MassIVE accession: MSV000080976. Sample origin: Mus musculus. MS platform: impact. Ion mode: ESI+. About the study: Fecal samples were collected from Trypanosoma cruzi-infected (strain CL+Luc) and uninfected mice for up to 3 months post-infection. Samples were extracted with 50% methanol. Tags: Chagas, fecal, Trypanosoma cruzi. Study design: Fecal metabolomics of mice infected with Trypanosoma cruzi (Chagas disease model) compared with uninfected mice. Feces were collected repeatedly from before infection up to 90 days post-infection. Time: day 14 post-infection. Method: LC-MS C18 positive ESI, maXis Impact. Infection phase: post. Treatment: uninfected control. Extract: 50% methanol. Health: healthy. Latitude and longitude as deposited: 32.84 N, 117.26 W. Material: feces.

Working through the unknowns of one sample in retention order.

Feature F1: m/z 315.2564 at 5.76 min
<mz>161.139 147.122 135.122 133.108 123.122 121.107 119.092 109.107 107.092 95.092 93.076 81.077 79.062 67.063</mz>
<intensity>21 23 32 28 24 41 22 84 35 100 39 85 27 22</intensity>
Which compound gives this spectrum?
Likely formula C18H34O4 ([M+H]+, ion C18H35O4+). Much of the strong signal is not assigned to this ion.

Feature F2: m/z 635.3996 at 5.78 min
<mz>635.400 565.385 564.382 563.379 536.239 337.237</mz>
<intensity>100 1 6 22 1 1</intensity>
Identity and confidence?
Likely formula C30H60O12 ([M+Na]+, ion C30H60NaO12+). This ion alone may not settle the call. Estimated probability 0.77.

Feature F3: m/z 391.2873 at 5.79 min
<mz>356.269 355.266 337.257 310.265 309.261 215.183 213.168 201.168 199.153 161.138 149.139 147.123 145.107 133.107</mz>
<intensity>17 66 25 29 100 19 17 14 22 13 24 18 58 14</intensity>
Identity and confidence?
Composition C24H39O4+; not identified further. This scan alone may not settle the call.

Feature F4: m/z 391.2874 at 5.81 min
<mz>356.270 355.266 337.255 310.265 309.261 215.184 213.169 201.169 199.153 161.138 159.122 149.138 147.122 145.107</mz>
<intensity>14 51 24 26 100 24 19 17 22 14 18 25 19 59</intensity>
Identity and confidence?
Composition C24H39O4+; not identified further. This scan alone may not settle the call. Much of the strong signal is not assigned to this ion.

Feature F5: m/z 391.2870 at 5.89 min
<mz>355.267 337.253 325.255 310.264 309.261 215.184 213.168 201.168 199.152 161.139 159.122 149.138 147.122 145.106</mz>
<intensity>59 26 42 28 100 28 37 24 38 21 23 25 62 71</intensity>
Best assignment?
Composition C24H39O4+; not identified further. Much of the strong signal is not assigned to this ion.

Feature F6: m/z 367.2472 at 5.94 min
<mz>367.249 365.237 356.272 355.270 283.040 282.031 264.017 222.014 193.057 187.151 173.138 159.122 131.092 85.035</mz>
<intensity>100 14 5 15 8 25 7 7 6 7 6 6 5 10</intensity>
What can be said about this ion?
Ion formula probably C21H35O5+. This scan alone may not settle the call.

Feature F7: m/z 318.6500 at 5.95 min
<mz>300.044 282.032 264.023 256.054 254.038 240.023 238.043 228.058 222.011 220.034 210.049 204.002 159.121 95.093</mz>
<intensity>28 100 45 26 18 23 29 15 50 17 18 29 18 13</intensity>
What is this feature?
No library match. Formula: undetermined.

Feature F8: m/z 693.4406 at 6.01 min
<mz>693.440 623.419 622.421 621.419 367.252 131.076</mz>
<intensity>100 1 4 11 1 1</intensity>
<annotation>"C33H66NaO13+ (precursor)" "" "" "" "C21H35O5+" ""</annotation>
Which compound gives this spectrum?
Likely formula C33H66O13 ([M+Na]+, ion C33H66NaO13+). This ion alone may not settle the call. Estimated probability 0.71.
